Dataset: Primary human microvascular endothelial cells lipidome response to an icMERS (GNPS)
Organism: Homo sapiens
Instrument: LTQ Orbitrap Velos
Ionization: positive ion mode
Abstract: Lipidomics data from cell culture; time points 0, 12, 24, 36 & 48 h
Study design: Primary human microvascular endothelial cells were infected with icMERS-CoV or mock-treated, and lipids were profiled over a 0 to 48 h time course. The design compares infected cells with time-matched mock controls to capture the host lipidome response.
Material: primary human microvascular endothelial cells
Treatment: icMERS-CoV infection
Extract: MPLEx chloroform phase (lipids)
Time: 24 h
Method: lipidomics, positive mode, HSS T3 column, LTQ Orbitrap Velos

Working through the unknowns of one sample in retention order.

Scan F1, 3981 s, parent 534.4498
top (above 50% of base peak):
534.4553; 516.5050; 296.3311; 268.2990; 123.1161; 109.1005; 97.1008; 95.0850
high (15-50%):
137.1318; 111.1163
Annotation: Best ion formula, uncertain: C33H60NO4+.
Peak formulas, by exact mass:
  95.0850 C7H11+
  97.1008 C7H13+
  109.1005 C8H13+
  111.1163 C8H15+
  123.1161 C9H15+
  137.1318 C10H17+
  268.2990 C18H38N+
  296.3311 C20H42N+
  534.4553 C33H60NO4+ precursor

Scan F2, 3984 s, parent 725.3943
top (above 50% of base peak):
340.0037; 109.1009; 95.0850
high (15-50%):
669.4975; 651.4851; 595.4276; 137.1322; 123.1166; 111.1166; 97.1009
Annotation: By mass alone: 137.1322 C10H17+, 123.1166 C9H15+, 111.1166 C8H15+, 109.1009 C8H13+, 97.1009 C7H13+, 95.0850 C7H11+.

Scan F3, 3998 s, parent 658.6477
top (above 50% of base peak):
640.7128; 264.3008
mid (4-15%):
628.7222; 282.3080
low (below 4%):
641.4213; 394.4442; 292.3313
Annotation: Ion formula C44H84NO2+; adduct and structure open. A better scan would help confirm this. Much of the strong signal is not assigned to this ion.

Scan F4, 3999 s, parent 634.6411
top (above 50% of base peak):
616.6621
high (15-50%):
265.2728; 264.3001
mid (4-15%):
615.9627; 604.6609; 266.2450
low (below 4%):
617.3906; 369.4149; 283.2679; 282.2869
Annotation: Likely inorganic or metal-containing ion. A better scan would help confirm this.

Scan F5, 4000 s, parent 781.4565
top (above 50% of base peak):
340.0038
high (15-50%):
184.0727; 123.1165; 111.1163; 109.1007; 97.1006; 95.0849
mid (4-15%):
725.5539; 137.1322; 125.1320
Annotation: By mass alone: 137.1322 C10H17+, 125.1320 C9H17+, 123.1165 C9H15+, 111.1163 C8H15+, 109.1007 C8H13+, 97.1006 C7H13+, 95.0849 C7H11+.

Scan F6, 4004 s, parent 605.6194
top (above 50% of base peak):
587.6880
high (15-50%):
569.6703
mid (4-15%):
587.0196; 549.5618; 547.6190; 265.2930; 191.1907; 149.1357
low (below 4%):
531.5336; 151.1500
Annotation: Best ion formula, uncertain: C41H81O2+. A better scan would help confirm this.

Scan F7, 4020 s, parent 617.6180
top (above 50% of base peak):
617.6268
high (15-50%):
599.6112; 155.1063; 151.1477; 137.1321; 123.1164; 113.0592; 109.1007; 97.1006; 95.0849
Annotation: Formula candidates: C42H81O2+ (100% of fragment height). Assuming C42H81O2+: fragments: 599.6112 C42H79O+, 155.1063 C9H15O2+, 151.1477 C11H19+, 137.1321 C10H17+, 123.1164 C9H15+, 113.0592 C6H9O2+, 109.1007 C8H13+, 97.1006 C7H13+, 95.0849 C7H11+.

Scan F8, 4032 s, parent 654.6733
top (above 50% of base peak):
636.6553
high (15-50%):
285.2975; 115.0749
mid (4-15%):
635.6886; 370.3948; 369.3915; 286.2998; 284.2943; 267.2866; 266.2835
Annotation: Best ion formula, uncertain: C42H88NO3+.
